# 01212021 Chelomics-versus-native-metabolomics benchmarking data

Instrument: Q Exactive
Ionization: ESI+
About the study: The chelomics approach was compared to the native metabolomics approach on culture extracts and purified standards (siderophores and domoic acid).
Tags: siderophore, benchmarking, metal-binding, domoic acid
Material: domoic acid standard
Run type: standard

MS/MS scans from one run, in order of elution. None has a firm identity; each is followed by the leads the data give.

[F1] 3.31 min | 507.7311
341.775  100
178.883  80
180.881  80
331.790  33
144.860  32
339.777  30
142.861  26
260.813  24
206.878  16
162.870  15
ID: Reads as inorganic or metal-containing ion. Estimated probability 0.80.

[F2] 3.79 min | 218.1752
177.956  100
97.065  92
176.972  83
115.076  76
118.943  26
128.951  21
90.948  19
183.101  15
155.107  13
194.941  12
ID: Ion formula probably C11H24NO3+. Some main peaks are unassigned, so the spectrum may be mixed.

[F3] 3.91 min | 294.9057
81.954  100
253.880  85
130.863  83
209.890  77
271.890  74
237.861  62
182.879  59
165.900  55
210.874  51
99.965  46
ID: Reads as inorganic or metal-containing ion. Estimated probability 0.80.

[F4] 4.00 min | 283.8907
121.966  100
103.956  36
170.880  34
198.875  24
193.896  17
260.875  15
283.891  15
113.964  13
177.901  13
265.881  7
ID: Reads as inorganic or metal-containing ion. Estimated probability 0.80.

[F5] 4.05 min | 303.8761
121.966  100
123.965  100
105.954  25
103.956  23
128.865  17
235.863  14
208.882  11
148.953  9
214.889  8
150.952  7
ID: Reads as inorganic or metal-containing ion. Estimated probability 0.80.

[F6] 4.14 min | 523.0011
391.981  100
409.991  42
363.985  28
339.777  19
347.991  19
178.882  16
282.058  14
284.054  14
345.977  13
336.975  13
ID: Reads as inorganic or metal-containing ion. Estimated probability 0.65.

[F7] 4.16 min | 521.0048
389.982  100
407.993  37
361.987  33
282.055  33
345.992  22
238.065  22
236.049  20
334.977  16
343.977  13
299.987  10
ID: No confident formula. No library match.

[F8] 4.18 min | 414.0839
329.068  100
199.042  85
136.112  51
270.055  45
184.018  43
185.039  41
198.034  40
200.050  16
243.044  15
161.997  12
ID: Ranked ion formulas (unconfirmed): C18H16ClF3N3O3+, score 0.37. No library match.

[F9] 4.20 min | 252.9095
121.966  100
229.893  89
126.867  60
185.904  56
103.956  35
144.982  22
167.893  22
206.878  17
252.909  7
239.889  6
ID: Reads as inorganic or metal-containing ion. Estimated probability 0.80.

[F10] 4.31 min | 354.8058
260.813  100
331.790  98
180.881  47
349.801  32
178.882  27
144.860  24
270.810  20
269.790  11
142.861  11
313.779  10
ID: Reads as inorganic or metal-containing ion. Estimated probability 0.80.

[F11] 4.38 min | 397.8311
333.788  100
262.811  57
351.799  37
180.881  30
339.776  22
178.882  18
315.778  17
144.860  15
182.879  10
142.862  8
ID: Reads as inorganic or metal-containing ion. Estimated probability 0.80.

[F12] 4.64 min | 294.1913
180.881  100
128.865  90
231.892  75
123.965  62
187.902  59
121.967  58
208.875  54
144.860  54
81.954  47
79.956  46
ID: Ion formula probably C13H28NO6+. This spectrum alone may not be enough to confirm it. Some main peaks are unassigned, so the spectrum may be mixed.

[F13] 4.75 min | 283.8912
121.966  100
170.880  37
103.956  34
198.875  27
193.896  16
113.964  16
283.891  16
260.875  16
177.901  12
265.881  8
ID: Reads as inorganic or metal-containing ion. Estimated probability 0.80.

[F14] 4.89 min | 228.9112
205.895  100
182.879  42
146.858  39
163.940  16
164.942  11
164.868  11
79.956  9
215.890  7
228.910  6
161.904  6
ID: Reads as inorganic or metal-containing ion. Estimated probability 0.80.

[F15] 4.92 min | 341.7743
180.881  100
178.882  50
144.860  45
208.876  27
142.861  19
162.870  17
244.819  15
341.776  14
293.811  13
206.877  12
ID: Reads as inorganic or metal-containing ion. Estimated probability 0.80.

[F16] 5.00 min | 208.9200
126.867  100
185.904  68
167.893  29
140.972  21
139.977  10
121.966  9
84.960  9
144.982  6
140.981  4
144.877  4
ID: Reads as inorganic or metal-containing ion. Estimated probability 0.80.

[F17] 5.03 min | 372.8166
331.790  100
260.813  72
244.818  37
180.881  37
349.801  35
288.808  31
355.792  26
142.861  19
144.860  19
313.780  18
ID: Reads as inorganic or metal-containing ion. Estimated probability 0.80.

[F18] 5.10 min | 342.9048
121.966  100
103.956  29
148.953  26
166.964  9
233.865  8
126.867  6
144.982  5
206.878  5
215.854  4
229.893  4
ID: Reads as inorganic or metal-containing ion. Estimated probability 0.80.

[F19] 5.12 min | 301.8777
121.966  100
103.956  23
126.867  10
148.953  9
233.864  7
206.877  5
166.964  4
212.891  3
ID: Reads as inorganic or metal-containing ion. Estimated probability 0.80.

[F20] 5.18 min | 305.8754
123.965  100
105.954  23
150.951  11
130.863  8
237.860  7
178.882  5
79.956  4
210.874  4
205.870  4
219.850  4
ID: Reads as inorganic or metal-containing ion. Estimated probability 0.80.

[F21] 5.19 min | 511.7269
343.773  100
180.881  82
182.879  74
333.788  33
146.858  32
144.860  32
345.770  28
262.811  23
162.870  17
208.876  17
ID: Reads as inorganic or metal-containing ion. Estimated probability 0.80.

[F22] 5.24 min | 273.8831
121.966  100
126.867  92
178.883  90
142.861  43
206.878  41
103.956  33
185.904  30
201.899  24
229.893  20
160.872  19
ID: Reads as inorganic or metal-containing ion. Estimated probability 0.80.

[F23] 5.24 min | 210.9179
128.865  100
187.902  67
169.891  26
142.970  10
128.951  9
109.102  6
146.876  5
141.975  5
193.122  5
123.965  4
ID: Reads as inorganic or metal-containing ion. Estimated probability 0.80.

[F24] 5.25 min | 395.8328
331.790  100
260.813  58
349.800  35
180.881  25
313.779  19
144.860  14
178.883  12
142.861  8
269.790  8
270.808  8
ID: Reads as inorganic or metal-containing ion. Estimated probability 0.80.

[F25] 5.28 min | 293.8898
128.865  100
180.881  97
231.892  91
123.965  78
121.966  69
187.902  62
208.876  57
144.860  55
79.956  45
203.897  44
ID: Reads as inorganic or metal-containing ion. Estimated probability 0.80.

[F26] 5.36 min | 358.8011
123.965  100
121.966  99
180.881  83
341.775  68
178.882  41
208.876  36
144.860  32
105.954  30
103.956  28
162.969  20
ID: Reads as inorganic or metal-containing ion. Estimated probability 0.80.

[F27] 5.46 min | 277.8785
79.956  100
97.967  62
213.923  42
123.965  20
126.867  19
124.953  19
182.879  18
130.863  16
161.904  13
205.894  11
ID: Reads as inorganic or metal-containing ion. Estimated probability 0.80.

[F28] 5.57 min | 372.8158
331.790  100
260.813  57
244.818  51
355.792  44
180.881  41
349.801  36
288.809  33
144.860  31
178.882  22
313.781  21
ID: Reads as inorganic or metal-containing ion. Estimated probability 0.80.

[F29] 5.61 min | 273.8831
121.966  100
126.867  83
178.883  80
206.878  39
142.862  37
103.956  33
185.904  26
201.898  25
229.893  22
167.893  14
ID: Reads as inorganic or metal-containing ion. Estimated probability 0.80.

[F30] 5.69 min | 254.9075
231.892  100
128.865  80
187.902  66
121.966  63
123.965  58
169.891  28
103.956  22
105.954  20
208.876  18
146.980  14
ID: Reads as inorganic or metal-containing ion. Estimated probability 0.80.

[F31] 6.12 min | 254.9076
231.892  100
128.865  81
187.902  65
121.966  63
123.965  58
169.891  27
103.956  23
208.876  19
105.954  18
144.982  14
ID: Reads as inorganic or metal-containing ion. Estimated probability 0.80.

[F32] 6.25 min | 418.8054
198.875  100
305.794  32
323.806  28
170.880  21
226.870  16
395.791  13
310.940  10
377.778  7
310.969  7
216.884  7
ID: Reads as inorganic or metal-containing ion. Estimated probability 0.80.

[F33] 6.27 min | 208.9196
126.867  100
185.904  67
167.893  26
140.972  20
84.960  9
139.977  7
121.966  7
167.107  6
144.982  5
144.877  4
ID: Reads as inorganic or metal-containing ion. Estimated probability 0.80.

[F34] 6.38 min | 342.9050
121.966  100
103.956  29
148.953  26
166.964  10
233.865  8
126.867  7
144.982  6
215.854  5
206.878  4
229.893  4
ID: Reads as inorganic or metal-containing ion. Estimated probability 0.80.
